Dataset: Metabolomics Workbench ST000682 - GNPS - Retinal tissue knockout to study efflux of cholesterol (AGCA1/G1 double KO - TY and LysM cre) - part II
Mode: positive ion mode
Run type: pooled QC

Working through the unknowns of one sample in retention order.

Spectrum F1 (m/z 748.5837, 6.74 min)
{"x": [184.0736, 364.2608, 385.2734, 577.5199, 718.5578, 748.5821], "I": [25.3, 1.1, 2.4, 51.4, 9.7, 100.0], "ann": ["C5H15NO4P+", "", "", "C37H69O4+", "", "precursor"]}
ID: Tentatively the lipid PC 33:0 (C41H83NO8P, [M]+). Confidence 0.58.

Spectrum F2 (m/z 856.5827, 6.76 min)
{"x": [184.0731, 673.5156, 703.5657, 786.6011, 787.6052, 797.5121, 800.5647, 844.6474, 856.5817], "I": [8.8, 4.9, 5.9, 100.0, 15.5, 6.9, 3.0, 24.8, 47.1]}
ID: The ion is C48H84NNaO8P+. This scan alone may not settle the call.

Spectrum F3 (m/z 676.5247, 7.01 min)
{"x": [266.2843, 279.2684, 285.2430, 313.2744, 364.2625, 392.2934, 436.2823, 535.5060, 586.5175, 622.3162, 622.5872, 658.5192, 676.5276], "I": [1.8, 2.5, 8.0, 53.8, 24.6, 4.7, 3.5, 16.9, 23.6, 2.9, 20.5, 1.5, 100.0], "ann": ["", "C19H35O+", "C17H33O3+", "C19H37O3+", "", "C20H43NO4P+", "C21H43NO6P+", "C35H67O3+", "", "", "", "", "precursor"]}
ID: Tentatively the lipid PE O-32:1 (C37H74NO7P, [M+H]+). Confidence 0.60.

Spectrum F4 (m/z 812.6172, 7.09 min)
{"x": [146.9808, 184.0730, 579.5286, 601.5186, 627.5325, 630.5513, 725.5120, 771.5746, 784.5839, 812.6158], "I": [2.1, 14.8, 7.6, 14.5, 2.5, 3.5, 21.3, 3.1, 100.0, 82.3], "ann": ["", "C5H15NO4P+", "", "C39H69O4+", "", "", "C41H74O8P+", "", "C44H83NO8P+", "precursor"]}
ID: Ion C46H87NO8P+, likely [M+H]+ of C46H86NO8P; structure open. Confidence 0.86.

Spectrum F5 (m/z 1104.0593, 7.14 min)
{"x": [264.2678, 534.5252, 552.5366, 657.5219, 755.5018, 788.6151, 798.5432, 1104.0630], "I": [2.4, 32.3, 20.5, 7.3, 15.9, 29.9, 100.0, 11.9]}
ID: Ion formula probably C70H139N2O6+. Some main peaks are unassigned, so the spectrum may be mixed.

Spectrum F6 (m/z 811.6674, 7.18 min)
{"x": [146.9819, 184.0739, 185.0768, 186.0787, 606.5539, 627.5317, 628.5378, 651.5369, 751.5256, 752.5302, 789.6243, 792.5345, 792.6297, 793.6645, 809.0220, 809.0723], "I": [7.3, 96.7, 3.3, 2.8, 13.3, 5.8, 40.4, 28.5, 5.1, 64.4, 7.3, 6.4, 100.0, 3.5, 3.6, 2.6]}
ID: The ion is C47H92N2O6P+.

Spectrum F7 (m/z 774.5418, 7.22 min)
{"x": [164.0084, 184.0728, 307.3022, 463.2212, 579.5336, 601.5228, 605.5487, 611.5393, 617.5591, 633.5217, 651.5328, 699.4959, 731.4987, 742.5349, 750.5496, 758.5881, 774.5432], "I": [1.8, 2.2, 0.6, 1.5, 9.7, 1.0, 1.1, 0.9, 0.5, 5.5, 0.8, 0.9, 16.9, 9.8, 1.1, 11.2, 100.0], "ann": ["C2H8NNaO4P+", "", "", "C23H37NaO6P+", "", "", "", "", "", "C41H70NaO3+", "", "", "C41H73NaO7P+", "", "C43H77NO7P+", "", "precursor"]}
ID: Ion formula probably C43H78NNaO7P+. Likely class: Glycerophospholipids. Confidence 0.81.

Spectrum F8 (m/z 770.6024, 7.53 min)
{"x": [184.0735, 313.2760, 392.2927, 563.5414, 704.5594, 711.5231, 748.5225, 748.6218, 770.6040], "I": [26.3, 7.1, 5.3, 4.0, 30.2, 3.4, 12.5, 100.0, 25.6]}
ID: Ion formula probably C42H86NNaO7P+. This ion alone may not settle the call. Some main peaks are unassigned, so the spectrum may be mixed.

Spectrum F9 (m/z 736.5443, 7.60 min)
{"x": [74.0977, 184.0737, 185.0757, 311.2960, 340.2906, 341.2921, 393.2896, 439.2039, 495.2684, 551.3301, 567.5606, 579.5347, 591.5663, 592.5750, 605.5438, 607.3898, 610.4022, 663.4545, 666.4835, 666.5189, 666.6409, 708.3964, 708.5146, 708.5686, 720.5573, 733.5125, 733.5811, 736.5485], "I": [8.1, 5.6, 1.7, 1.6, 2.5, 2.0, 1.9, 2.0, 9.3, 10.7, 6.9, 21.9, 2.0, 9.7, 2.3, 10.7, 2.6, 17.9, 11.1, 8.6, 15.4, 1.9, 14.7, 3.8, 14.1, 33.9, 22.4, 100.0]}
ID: Mass differences fit C2H4 to 708.5146. Low-mass fragments fit 74.0977 C4H12N+.

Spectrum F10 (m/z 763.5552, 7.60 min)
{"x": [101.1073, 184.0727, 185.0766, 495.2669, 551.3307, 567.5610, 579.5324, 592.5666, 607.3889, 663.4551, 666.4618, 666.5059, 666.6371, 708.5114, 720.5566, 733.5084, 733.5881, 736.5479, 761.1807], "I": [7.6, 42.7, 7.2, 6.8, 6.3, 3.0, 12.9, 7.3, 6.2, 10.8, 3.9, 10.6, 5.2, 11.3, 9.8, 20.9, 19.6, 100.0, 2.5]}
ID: Mass differences fit HCN to 736.5479. Low-mass fragments fit 101.1073 C5H13N2+.

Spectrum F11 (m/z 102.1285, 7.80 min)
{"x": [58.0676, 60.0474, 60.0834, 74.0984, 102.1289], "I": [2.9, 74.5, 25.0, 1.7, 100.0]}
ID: Ion formula probably C6H16N+.

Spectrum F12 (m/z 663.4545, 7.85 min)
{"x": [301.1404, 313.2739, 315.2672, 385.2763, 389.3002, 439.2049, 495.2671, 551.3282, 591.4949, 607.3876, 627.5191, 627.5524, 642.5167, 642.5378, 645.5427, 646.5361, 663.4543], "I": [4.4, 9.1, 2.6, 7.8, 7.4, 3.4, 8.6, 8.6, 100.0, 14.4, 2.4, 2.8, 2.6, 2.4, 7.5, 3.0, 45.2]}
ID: Ion formula probably C42H64O4P+. Some main peaks are unassigned, so the spectrum may be mixed.

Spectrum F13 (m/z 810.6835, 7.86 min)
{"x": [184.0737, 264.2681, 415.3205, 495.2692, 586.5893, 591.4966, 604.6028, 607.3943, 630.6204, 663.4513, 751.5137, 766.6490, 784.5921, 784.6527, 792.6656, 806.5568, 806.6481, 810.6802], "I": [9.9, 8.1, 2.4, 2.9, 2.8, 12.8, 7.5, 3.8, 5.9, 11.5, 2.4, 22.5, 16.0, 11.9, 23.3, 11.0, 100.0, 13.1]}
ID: Ion formula probably C48H92NO8+. Some main peaks are unassigned, so the spectrum may be mixed.

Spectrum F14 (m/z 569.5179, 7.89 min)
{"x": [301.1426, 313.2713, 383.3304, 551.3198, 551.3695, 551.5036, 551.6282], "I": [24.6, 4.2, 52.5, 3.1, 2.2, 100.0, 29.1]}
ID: Ion formula probably C35H69O5+. This ion alone may not settle the call.

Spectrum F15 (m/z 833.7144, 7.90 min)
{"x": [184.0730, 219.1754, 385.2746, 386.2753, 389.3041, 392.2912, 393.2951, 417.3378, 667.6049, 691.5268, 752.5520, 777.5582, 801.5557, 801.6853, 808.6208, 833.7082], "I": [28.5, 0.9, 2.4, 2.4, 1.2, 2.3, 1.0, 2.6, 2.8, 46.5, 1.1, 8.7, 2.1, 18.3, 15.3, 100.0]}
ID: Ion formula probably C47H98N2O7P+.
